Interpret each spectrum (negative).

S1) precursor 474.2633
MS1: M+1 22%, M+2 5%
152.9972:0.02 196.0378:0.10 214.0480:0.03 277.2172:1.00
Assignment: Likely the lipid LPE 18:3 (C23H42NO7P, [M-H]-). Elutes at 6.6 min. Energy setting: 30.
Fragment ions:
196.0378: C5H11NO5P-
277.2172: C18H29O2-

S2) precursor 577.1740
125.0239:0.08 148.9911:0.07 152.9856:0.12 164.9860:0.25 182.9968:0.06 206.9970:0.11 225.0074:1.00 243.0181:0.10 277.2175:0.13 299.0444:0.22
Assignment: Candidate ion formulas, none certain: C28H33O11S- 0.16. The spectrum may be mixed. Elutes at 6.8 min. Energy setting: 30.

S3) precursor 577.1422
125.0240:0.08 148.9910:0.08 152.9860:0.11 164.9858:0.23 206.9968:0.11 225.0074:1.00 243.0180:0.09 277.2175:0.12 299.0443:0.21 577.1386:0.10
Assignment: Candidate ion formulas, none certain: C27H29O12S- 0.18; C24H33O12S2- 0.17. The spectrum may be mixed. Elutes at 6.8 min. Energy setting: 30.

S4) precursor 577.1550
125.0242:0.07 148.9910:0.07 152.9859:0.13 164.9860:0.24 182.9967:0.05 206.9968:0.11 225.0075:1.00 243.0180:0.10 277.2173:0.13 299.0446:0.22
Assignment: Candidate ion formulas, none certain: C31H29O9S- 0.61. Top candidate: [M-H]- of C31H30O9S. Assuming C31H29O9S-: main product ions: 299.0446 C9H15O9S-, 243.0180 C6H11O8S-, 225.0075 C6H9O7S-, 206.9968 C6H7O6S-, 182.9967 C4H7O6S-, 164.9860 C4H5O5S-, 152.9859 C3H5O5S-, 148.9910 C4H5O4S-, 125.0242 C6H5O3-. The spectrum may be mixed. Elutes at 6.8 min. Energy setting: 30.

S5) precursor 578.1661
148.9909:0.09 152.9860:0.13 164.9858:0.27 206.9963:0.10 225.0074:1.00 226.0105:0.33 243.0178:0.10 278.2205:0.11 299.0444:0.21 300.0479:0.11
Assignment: Likely multiply charged ion. Another ion of the same compound would help confirm this. The spectrum may be mixed. Elutes at 6.8 min. Energy setting: 30.

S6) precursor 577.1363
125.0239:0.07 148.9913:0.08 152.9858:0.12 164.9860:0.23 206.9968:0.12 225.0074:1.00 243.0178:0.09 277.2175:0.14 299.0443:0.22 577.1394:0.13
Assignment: Candidate ion formulas, none certain: C22H31N2O12P2- 0.10. The spectrum may be mixed. Elutes at 6.8 min. Energy setting: 30.

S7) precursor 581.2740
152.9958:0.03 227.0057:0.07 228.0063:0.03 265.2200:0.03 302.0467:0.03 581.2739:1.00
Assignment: Tentatively the lipid LPI 17:2 (C26H47O12P, [M-H]-). A better scan would help confirm this. The spectrum may be mixed. Elutes at 6.8 min. Energy setting: 30.
Fragment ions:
152.9958: C3H6O5P-
581.2739: precursor

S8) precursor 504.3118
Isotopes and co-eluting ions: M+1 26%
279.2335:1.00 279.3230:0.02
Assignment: Tentative composition C25H47NO7P-. Another ion of the same compound would help confirm this. Elutes at 6.8 min. Energy setting: 30.
Fragment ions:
279.2335: C18H31O2-

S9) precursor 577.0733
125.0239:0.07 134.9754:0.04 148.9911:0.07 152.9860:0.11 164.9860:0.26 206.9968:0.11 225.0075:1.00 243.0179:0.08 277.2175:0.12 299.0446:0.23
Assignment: No annotation. The spectrum may be mixed. Elutes at 6.9 min. Energy setting: 30.

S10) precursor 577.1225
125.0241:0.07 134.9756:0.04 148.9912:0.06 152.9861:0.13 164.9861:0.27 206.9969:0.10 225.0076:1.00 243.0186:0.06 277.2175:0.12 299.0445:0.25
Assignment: Candidate ion formulas, none certain: C23H29O15S- 0.45. The spectrum may be mixed. Elutes at 6.9 min. Energy setting: 30.

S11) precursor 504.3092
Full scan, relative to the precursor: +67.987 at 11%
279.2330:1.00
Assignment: Composition C25H47NO7P-; not identified further. Another ion of the same compound would help confirm this. Elutes at 6.9 min. Energy setting: 30.
Fragment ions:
279.2330: C18H31O2-

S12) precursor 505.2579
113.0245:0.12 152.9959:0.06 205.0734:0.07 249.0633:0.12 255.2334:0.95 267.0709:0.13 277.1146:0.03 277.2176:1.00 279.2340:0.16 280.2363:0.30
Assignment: Tentatively the lipid LPG 18:3 (C24H43O9P, [M-H]-). The spectrum may be mixed. Elutes at 6.9 min. Energy setting: 30.
Fragment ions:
113.0245: C5H5O3-
152.9959: C3H6O5P-
255.2334: C16H31O2-
277.2176: C18H29O2-
279.2340: C18H31O2-

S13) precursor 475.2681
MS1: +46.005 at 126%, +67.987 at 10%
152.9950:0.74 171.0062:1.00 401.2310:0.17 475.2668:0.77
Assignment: Tentative composition C23H41NO7P-. Likely class: Glycerophospholipids. What was isolated is the M+1 isotope of that ion. Elutes at 7.0 min. Energy setting: 30.

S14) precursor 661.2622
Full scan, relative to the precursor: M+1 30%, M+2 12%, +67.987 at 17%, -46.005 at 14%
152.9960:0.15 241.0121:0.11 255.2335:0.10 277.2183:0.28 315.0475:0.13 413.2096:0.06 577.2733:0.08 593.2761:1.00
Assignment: Tentative composition C28H47NaO14P-. Another ion of the same compound would help confirm this. Elutes at 7.0 min. Energy setting: 30.

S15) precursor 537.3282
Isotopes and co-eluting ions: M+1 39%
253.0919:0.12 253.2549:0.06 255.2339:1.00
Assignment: Tentative composition C26H49O11-. Elutes at 7.0 min. Energy setting: 30.

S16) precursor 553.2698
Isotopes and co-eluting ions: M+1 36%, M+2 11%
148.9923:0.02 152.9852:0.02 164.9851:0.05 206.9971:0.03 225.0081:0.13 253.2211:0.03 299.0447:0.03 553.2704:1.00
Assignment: Tentative composition C25H45O11S-. A better scan would help confirm this. Elutes at 7.0 min. Energy setting: 30.
Fragment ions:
148.9923: C4H5O4S-
152.9852: C3H5O5S-
206.9971: C6H7O6S-
225.0081: C6H9O7S-
299.0447: C9H15O9S-
553.2704: precursor

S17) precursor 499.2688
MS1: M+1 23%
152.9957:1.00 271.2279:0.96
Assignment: [M-H]- of C22H45O10P; a weak lead is CCCCCCCCCCCCCCCC(=O)OCC(COP(=O)(O)OCC(O)CO)OO or something close to it. Elutes at 7.0 min. Energy setting: 30.
Fragment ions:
152.9957: C3H6O5P-
271.2279: C16H31O3-

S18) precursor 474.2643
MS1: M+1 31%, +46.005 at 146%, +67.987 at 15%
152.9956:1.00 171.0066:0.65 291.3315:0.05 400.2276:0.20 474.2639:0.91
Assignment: Tentative composition C23H41NO7P-. Likely class: Glycerophospholipids. Elutes at 7.0 min. Energy setting: 30.
Fragment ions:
152.9956: C3H6O5P-
171.0066: C3H8O6P-
474.2639: precursor

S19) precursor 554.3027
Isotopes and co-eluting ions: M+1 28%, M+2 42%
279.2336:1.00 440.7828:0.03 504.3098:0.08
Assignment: Tentatively the lipid LPC 18:2 (C26H50NO7P, [M+Cl]-). A better scan would help confirm this. Elutes at 7.1 min. Energy setting: 30.
Fragment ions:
279.2336: C18H31O2-

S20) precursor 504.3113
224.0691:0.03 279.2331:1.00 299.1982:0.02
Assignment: Ion C25H47NO7P-, likely [M-H]- of C25H48NO7P; structure open. Likely class: Glycerophospholipids. Elutes at 7.1 min. Energy setting: 30.
Fragment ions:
279.2331: C18H31O2-
Candidates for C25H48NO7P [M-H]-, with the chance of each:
CCCCCC=CCC=CCCCCCCCC(=O)OC(CO)COP(=O)(O)OCCN(C)C (0.15)
CCCCCC=CCC=CCCCCCCCC(=O)OCC(O)COP(=O)(O)OCCN(C)C (in silico) (0.14)
none of these (0.71)

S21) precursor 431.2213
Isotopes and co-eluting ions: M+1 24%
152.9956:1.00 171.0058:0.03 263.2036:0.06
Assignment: Ion C21H36O7P-, likely [M-H]- of C21H37O7P; structure open. Likely class: Glycerophospholipids. Elutes at 7.1 min. Energy setting: 30.
Fragment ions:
152.9956: C3H6O5P-

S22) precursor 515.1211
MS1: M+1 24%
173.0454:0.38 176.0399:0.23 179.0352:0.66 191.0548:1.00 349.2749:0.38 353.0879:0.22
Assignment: Composition C25H23O12-; not identified further. A better scan would help confirm this. Elutes at 7.2 min. Energy setting: 30.

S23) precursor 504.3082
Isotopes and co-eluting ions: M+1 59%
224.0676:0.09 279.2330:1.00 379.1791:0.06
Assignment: Tentative composition C27H42N3O6-. Elutes at 7.2 min. Energy setting: 30.
Fragment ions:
224.0676: C9H10N3O4-
279.2330: C18H31O2-

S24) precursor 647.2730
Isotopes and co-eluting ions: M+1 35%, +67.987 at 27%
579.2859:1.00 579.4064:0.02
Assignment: Tentatively the lipid SQMG 18:2 (C27H48O11S, [M-H+HCOONa]-). Another ion of the same compound would help confirm this. Elutes at 7.2 min. Energy setting: 30.
Fragment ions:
579.2859: C27H47O11S- (CHNaO2 lost)

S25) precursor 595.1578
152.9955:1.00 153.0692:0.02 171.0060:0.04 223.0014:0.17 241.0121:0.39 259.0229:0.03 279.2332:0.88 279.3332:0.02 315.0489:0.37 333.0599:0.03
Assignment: Candidate ion formulas, none certain: C27H32O13P- 0.38. The spectrum may be mixed. Elutes at 7.2 min. Energy setting: 30.

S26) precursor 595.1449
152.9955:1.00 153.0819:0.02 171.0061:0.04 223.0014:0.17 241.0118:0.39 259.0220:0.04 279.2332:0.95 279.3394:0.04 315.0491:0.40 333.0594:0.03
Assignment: Candidate ion formulas, none certain: C23H32O16P- 0.89; C24H32ClO15- 0.10. Top candidate: [M-H]- of C23H33O16P. Assuming C23H32O16P-: assigned ions: 315.0491 C9H16O10P-, 241.0118 C6H10O8P-, 223.0014 C6H8O7P-, 171.0061 C3H8O6P-, 152.9955 C3H6O5P-. The spectrum may be mixed. Elutes at 7.2 min. Energy setting: 30.

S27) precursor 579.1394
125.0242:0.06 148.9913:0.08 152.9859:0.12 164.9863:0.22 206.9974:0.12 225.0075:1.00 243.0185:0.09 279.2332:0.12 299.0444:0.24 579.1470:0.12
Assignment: Fragments with one fitting formula: 125.0242 C6H5O3-. Candidate ion formulas, none certain: C23H31O15S- 0.10. The spectrum may be mixed. Elutes at 7.2 min. Energy setting: 30.

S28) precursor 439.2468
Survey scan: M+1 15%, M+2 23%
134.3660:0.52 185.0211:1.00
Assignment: Tentative composition C20H40O8P-. Another ion of the same compound would help confirm this. Elutes at 7.3 min. Energy setting: 30.
Fragment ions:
185.0211: C4H10O6P-

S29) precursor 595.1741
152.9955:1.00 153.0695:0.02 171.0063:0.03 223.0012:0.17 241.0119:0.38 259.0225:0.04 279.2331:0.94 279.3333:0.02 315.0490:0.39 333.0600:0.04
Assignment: Candidate ion formulas, none certain: C31H32O10P- 0.35. The spectrum may be mixed. Elutes at 7.3 min. Energy setting: 30.

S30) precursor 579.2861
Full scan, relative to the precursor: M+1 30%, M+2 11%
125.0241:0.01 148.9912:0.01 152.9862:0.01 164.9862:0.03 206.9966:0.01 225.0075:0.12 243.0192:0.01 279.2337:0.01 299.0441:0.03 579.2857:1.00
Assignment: Likely the lipid SQMG 18:2 (C27H48O11S, [M-H]-). Elutes at 7.3 min. Energy setting: 30.
Fragment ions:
125.0241: C6H5O3-
148.9912: C4H5O4S-
152.9862: C3H5O5S-
164.9862: C4H5O5S-
206.9966: C6H7O6S-
225.0075: C6H9O7S-
279.2337: C18H31O2-
299.0441: C9H15O9S-
579.2857: precursor

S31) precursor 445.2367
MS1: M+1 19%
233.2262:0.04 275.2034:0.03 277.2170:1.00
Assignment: Composition C22H38O7P-; not identified further. Another ion of the same compound would help confirm this. Elutes at 7.3 min. Energy setting: 30.
Fragment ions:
277.2170: C18H29O2-

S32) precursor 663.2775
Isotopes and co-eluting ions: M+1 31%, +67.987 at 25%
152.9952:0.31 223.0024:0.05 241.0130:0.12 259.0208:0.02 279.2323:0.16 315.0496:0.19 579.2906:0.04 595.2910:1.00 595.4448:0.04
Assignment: Likely the lipid LPI 18:2 (C27H49O12P, [M-H+HCOONa]-). Another ion of the same compound would help confirm this. Elutes at 7.3 min. Energy setting: 30.
Fragment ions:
279.2323: C18H31O2-
595.2910: C27H48O12P- (CHNaO2 lost)

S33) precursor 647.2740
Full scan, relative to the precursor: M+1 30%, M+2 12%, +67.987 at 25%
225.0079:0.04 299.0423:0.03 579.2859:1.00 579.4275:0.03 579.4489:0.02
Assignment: Tentatively the lipid SQMG 18:2 (C27H48O11S, [M-H+HCOONa]-). Another ion of the same compound would help confirm this. Elutes at 7.3 min. Energy setting: 30.
Fragment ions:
225.0079: C6H9O7S-
579.2859: C27H47O11S- (CHNaO2 lost)

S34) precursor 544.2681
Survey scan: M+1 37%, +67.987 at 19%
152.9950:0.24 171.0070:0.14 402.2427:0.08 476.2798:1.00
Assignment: [M-H+HCOONa]- of C23H44NO7P; a weak lead is GP-NAE 18:2, CCCCCC=CCC=CCCCCCCCC(=O)NCCOP(=O)(O)OCC(O)CO or something close to it. Likely class: Glycerophospholipids. Another ion of the same compound would help confirm this. Elutes at 7.4 min. Energy setting: 30.
Fragment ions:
402.2427: C20H37NO5P-
476.2798: C23H43NO7P- (CHNaO2 lost)

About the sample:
Organism or sample type: Ipomoea batatas
MS platform: Shimadzu LCMS-9030
Method: reversed-phase C18, negative mode, Shimadzu LCMS-9030 qTOF
Extract: 80% methanol
Strain: Blesbok
Material: leaves
Sample metadata: sample source: leaves Biological Replication
Project: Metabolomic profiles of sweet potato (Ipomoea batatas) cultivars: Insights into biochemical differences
